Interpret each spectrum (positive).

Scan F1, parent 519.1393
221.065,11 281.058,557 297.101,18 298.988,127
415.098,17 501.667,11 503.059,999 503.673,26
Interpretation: Reads as siloxane background ion. This scan alone may not settle the call. Estimated probability 0.93. Observed at 18.6 min.

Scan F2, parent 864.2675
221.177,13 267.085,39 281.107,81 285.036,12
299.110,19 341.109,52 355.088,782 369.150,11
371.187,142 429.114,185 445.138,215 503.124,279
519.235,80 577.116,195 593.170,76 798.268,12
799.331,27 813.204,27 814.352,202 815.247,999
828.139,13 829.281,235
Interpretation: Reads as siloxane background ion. This scan alone may not settle the call. Estimated probability 0.93. Observed at 18.9 min.

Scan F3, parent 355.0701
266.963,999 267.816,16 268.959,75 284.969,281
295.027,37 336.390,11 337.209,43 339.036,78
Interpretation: Reads as inorganic or metal-containing ion. Estimated probability 0.80. Observed at 18.8 min.

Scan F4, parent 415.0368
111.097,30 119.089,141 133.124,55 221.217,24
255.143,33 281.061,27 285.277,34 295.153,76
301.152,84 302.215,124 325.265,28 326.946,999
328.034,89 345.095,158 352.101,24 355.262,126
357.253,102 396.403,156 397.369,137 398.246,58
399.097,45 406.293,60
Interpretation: Reads as inorganic or metal-containing ion. This scan alone may not settle the call. Estimated probability 0.78. Observed at 18.7 min.

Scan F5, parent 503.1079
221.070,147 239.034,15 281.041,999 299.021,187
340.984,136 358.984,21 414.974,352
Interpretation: Reads as siloxane background ion. This scan alone may not settle the call. Estimated probability 0.93. Observed at 18.6 min.

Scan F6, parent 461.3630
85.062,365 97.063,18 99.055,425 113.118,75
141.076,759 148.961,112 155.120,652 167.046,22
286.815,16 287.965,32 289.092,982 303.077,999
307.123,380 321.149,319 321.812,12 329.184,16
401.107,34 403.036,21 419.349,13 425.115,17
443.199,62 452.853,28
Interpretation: Tentative composition C29H49O4+. This scan alone may not settle the call. Much of the strong signal is not assigned to this ion. Observed at 18.5 min.

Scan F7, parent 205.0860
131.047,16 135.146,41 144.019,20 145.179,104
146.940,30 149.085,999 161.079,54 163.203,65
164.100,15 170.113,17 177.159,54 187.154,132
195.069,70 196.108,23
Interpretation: Tentative composition C12H13O3+. This scan alone may not settle the call. Much of the strong signal is not assigned to this ion. Observed at 18.5 min.

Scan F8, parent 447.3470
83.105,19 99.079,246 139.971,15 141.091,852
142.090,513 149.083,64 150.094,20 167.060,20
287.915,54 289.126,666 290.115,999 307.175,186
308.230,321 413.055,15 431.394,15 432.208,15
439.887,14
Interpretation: Tentative composition C28H47O4+. Much of the strong signal is not assigned to this ion. Observed at 18.4 min.

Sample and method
Instrument: LTQ Velos ETD
Run type: blank
Method: LC-MS/MS lipidomics, positive mode
Data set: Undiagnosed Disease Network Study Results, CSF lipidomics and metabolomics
